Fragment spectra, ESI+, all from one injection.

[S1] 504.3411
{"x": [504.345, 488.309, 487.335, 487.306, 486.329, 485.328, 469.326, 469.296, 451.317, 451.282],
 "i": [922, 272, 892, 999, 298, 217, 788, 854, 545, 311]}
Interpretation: Best ion formula, uncertain: C30H47O6+. The selected precursor is its M+1 isotope peak. It comes off at 155 s.

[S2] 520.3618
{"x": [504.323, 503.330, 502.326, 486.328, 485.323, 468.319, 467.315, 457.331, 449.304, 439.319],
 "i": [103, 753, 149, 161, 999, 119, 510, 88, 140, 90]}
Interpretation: Mass differences fit H2O + NH3 to 485.323. It comes off at 155 s.

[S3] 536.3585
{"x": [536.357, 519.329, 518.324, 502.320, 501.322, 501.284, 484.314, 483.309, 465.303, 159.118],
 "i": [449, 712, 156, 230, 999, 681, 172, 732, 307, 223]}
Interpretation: Mass differences fit NH3 to 519.329. It comes off at 157 s.

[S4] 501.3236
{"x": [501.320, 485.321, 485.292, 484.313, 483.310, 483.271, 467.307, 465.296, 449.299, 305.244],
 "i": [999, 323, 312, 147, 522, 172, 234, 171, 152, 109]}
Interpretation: Ion formula C30H45O6+; adduct and structure open. It comes off at 157 s.

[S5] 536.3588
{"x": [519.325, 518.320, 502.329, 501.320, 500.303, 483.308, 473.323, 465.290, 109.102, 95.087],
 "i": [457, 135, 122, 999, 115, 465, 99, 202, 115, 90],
 "assignment": ["", "", "C30H46O6+•", "C30H45O6+ (loss of H2O + NH3)", "", "C30H43O5+ (loss of 2 H2O + NH3)", "C29H45O5+ (loss of CH5NO2)", "", "C8H13+", ""]}
Interpretation: Best ion formula, uncertain: C30H50NO7+. It comes off at 158 s.

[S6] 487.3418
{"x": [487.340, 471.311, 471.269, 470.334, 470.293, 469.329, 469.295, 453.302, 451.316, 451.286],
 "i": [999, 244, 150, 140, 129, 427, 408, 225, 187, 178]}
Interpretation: Best ion formula, uncertain: C30H47O5+. Another ion of the same compound would help confirm this. It comes off at 159 s.

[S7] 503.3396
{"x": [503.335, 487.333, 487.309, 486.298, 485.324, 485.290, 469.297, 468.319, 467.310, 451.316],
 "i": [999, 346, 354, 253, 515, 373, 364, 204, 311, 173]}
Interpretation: Ion formula C30H47O6+; adduct and structure open. It comes off at 160 s.

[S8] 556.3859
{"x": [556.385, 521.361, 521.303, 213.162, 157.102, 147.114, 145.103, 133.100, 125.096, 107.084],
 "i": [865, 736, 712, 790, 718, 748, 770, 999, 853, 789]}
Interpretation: Best ion formula, uncertain: C30H54NO8+. It comes off at 161 s.

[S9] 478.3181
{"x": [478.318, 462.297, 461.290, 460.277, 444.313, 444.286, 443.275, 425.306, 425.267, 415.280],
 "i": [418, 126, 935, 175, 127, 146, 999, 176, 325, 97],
 "assignment": ["C27H44NO6+ (precursor)", "C27H42O6+•", "C27H41O6+ (loss of NH3)", "", "", "C27H40O5+•", "", "", "C27H37O4+ (loss of 2 H2O + NH3)", ""]}
Interpretation: Likely formula C27H40O6 ([M+NH4]+, ion C27H44NO6+). It comes off at 162 s.
Possible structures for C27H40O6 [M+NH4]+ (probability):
- Lucidenic acid N, CC(CCC(=O)O)C1CC(=O)C2(C)C3=C(C(=O)CC12C)C1(C)CCC(O)C(C)(C)C1CC3O, p=19%
- Porrigenin C, CC1CCC2(OC1)OC1CC3C4CC(O)C5CC(O)C(=O)CC5(C)C4CC(=O)C3(C)C1C2C, p=3%
- not listed, p=78%

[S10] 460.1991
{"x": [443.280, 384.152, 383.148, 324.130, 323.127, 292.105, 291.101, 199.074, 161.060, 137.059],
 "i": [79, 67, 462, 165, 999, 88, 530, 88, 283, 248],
 "assignment": ["", "", "C22H23O6+ (loss of C2H7NO2)", "", "C20H19O4+", "", "", "C13H11O2+", "C10H9O2+", "C8H9O2+"]}
Interpretation: Tentatively Dimeric coniferyl acetate, COc1cc(C2Oc3c(OC)cc(C=CCOC(C)=O)cc3C2COC(C)=O)ccc1O (C24H26O8, [M+NH4]+). It comes off at 162 s.
Possible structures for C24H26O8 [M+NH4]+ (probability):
- Dimeric coniferyl acetate, COc1cc(C2Oc3c(OC)cc(C=CCOC(C)=O)cc3C2COC(C)=O)ccc1O, p=57%
- not listed, p=43%

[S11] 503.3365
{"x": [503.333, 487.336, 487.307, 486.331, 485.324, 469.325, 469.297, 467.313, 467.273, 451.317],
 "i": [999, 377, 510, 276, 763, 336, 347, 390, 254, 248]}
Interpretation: Mass differences fit H2O to 485.324, 2 H2O to 467.313. It comes off at 163 s.

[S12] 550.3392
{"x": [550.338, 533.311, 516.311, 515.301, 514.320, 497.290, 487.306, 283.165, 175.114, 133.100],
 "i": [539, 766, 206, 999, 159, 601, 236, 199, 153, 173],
 "assignment": ["C30H48NO8+ (precursor)", "C30H45O8+ (loss of NH3)", "", "C30H43O7+ (loss of H2O + NH3)", "", "C30H41O6+ (loss of 2 H2O + NH3)", "C29H43O6+ (loss of CH5NO2)", "", "", ""]}
Interpretation: Best ion formula, uncertain: C30H48NO8+. It comes off at 164 s.

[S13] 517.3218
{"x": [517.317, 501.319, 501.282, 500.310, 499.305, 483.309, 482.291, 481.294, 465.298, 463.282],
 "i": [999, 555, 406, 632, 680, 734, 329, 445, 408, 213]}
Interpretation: Best ion formula, uncertain: C30H45O7+. A better scan would help confirm this. It comes off at 164 s.

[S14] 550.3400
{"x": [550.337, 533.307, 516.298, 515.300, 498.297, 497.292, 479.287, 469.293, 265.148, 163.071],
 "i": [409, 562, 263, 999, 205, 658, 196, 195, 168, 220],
 "assignment": ["C30H48NO8+ (precursor)", "", "C29H42NO7+ (loss of CH6O)", "C30H43O7+ (loss of H2O + NH3)", "", "C30H41O6+ (loss of 2 H2O + NH3)", "C26H41NO7+•", "C29H41O5+ (loss of CH7NO3)", "", ""]}
Interpretation: Best ion formula, uncertain: C30H48NO8+. It comes off at 167 s.

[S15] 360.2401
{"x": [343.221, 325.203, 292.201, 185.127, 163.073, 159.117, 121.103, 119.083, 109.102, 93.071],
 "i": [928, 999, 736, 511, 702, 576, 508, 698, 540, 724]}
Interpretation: Best ion formula, uncertain: C18H34NO6+. It comes off at 168 s.

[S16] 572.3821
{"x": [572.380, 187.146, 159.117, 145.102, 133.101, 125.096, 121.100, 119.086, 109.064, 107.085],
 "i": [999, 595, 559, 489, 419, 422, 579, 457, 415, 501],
 "assignment": ["C30H54NO9+ (precursor)", "", "C12H15+", "C11H13+", "", "C8H13O+", "", "C9H11+", "C7H9O+", "C8H11+"]}
Interpretation: Likely formula C30H50O9 ([M+NH4]+, ion C30H54NO9+). It comes off at 168 s.

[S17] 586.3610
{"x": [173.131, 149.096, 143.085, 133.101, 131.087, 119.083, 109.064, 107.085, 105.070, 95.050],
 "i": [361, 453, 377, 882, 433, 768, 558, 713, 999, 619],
 "assignment": ["", "C10H13O+", "C11H11+", "", "", "", "C7H9O+", "C8H11+", "C8H9+", "C6H7O+"]}
Interpretation: Likely formula C30H48O10 ([M+NH4]+, ion C30H52NO10+). It comes off at 169 s.

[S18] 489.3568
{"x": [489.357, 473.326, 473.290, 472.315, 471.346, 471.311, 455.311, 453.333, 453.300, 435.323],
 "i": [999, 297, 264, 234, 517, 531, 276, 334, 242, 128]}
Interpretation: Best ion formula, uncertain: C30H49O5+. A better scan would help confirm this. It comes off at 169 s.

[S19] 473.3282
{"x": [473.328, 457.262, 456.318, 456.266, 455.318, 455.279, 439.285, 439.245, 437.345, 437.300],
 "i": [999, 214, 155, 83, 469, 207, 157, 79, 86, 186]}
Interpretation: Best ion formula, uncertain: C29H45O5+. It comes off at 171 s.

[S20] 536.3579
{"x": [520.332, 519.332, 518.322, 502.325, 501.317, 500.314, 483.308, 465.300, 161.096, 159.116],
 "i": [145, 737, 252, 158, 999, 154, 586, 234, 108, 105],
 "assignment": ["", "C30H47O7+ (loss of NH3)", "C30H46O7+•", "", "", "C30H44O6+•", "C30H43O5+ (loss of 2 H2O + NH3)", "C30H41O4+ (loss of H9NO3)", "C11H13O+", "C12H15+"]}
Interpretation: Likely formula C30H46O7 ([M+NH4]+, ion C30H50NO7+). A better scan would help confirm this. It comes off at 171 s.

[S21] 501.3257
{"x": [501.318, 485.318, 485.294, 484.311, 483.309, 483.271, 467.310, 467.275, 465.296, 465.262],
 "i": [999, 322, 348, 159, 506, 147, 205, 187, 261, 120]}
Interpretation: Ion formula C30H45O6+; adduct and structure open. A better scan would help confirm this. It comes off at 174 s.

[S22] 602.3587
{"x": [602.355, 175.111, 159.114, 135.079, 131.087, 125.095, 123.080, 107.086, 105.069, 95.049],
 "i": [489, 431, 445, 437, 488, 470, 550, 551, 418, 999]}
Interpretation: Low-mass fragments fit 107.086 C8H11+, 95.049 C6H7O+. It comes off at 175 s.

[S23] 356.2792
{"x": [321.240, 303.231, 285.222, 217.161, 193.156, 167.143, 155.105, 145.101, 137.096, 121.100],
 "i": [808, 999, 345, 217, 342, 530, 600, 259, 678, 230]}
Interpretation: Mass differences fit H2O + NH3 to 321.240. Low-mass fragments fit 145.101 C11H13+, 137.096 C9H13O+. It comes off at 176 s.

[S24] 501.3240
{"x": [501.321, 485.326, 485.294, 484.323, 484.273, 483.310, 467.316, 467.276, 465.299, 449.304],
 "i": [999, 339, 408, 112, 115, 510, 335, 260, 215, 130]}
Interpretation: Ion formula C30H45O6+; adduct and structure open. It comes off at 176 s.

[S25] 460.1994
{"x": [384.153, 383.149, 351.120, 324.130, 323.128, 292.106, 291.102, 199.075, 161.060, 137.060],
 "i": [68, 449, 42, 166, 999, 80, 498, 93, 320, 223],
 "assignment": ["", "C22H23O6+ (loss of C2H7NO2)", "", "", "C20H19O4+", "", "", "C13H11O2+", "C10H9O2+", "C8H9O2+"]}
Interpretation: Tentatively Dimeric coniferyl acetate, COc1cc(C2Oc3c(OC)cc(C=CCOC(C)=O)cc3C2COC(C)=O)ccc1O (C24H26O8, [M+NH4]+). It comes off at 177 s.
Possible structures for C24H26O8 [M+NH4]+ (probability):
- Dimeric coniferyl acetate, COc1cc(C2Oc3c(OC)cc(C=CCOC(C)=O)cc3C2COC(C)=O)ccc1O, p=57%
- not listed, p=43%

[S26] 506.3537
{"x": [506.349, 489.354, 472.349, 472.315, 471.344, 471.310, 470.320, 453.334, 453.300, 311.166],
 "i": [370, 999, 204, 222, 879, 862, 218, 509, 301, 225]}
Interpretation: Unknown. It comes off at 177 s.

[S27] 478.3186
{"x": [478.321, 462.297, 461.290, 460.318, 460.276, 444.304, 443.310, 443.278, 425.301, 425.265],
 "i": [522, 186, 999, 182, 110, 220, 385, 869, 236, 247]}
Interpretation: Mass differences fit NH3 to 461.290, H2O + NH3 to 443.278. It comes off at 178 s.

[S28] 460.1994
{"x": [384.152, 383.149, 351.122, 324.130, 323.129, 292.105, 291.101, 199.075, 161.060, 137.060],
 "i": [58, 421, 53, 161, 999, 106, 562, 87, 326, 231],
 "assignment": ["", "C22H23O6+ (loss of C2H7NO2)", "C21H19O5+", "", "C20H19O4+", "", "", "C13H11O2+", "C10H9O2+", "C8H9O2+"]}
Interpretation: Tentatively Dimeric coniferyl acetate, COc1cc(C2Oc3c(OC)cc(C=CCOC(C)=O)cc3C2COC(C)=O)ccc1O (C24H26O8, [M+NH4]+). It comes off at 179 s.
Possible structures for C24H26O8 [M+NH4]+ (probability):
- Dimeric coniferyl acetate, COc1cc(C2Oc3c(OC)cc(C=CCOC(C)=O)cc3C2COC(C)=O)ccc1O, p=57%
- not listed, p=43%

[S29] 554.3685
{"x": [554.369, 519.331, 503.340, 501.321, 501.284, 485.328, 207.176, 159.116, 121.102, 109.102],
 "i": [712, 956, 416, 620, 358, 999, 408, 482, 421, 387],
 "assignment": ["C30H52NO8+ (precursor)", "C30H47O7+ (loss of H2O + NH3)", "", "C30H45O6+ (loss of 2 H2O + NH3)", "", "", "", "C12H15+", "", "C8H13+"]}
Interpretation: Likely formula C30H48O8 ([M+NH4]+, ion C30H52NO8+). A better scan would help confirm this. It comes off at 179 s.

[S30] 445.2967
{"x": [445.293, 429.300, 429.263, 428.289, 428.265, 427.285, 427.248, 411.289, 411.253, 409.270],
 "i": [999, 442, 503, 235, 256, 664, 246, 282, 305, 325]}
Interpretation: Best ion formula, uncertain: C27H41O5+. It comes off at 181 s.

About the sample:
Source given for the study: eudicotyledons
MS platform: Maxis II q-TOF
Preparation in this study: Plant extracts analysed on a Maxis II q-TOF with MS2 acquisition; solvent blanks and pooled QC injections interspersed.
Title: Various plant parts
